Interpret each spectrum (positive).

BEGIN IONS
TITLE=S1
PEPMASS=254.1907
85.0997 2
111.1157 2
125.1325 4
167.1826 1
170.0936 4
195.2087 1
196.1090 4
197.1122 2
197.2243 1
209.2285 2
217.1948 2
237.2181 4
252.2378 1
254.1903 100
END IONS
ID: Low-mass fragments fit 111.1157 C8H15+. RT 3.0 min.

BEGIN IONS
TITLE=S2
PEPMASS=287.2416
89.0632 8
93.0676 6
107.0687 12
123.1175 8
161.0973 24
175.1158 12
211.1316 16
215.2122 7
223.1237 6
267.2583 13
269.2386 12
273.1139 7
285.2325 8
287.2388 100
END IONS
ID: Unknown. RT 3.0 min.

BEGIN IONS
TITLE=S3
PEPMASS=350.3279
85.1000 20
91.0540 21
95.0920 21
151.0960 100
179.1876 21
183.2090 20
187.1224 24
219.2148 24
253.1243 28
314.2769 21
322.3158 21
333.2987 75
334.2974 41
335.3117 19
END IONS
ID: Tentative composition C19H44NO4+. A better scan would help confirm this. RT 3.0 min.

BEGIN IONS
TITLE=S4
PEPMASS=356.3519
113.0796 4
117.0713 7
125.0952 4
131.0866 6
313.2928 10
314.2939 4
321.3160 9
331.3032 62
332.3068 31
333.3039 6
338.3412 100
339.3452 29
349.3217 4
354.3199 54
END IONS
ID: Likely formula C22H45NO2 ([M+H]+, ion C22H46NO2+). Some main peaks are unassigned, so the spectrum may be mixed. RT 3.0 min.

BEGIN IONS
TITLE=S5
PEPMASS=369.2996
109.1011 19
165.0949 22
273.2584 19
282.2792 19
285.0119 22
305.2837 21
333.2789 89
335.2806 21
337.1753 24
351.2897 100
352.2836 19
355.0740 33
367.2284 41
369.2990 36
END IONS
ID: The ion is C22H41O4+. RT 3.0 min.

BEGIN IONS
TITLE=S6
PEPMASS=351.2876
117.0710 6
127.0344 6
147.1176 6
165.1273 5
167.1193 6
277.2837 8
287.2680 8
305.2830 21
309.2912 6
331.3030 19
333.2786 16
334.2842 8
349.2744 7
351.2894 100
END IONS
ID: Tentative composition C22H39O3+. RT 3.1 min.

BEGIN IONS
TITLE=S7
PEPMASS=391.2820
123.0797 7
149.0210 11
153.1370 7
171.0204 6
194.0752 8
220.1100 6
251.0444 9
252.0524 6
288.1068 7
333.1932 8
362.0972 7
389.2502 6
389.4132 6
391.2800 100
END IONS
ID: The ion is C22H40NaO4+. Another ion of the same compound would help confirm this. RT 3.1 min.

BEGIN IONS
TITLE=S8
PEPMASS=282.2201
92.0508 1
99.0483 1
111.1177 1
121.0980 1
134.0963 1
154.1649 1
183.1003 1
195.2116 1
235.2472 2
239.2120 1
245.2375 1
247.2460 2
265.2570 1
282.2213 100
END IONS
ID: Tentative composition C20H28N+. A better scan would help confirm this. RT 3.1 min.

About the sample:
Acquired on: maXis
Sample: run type: blank
Data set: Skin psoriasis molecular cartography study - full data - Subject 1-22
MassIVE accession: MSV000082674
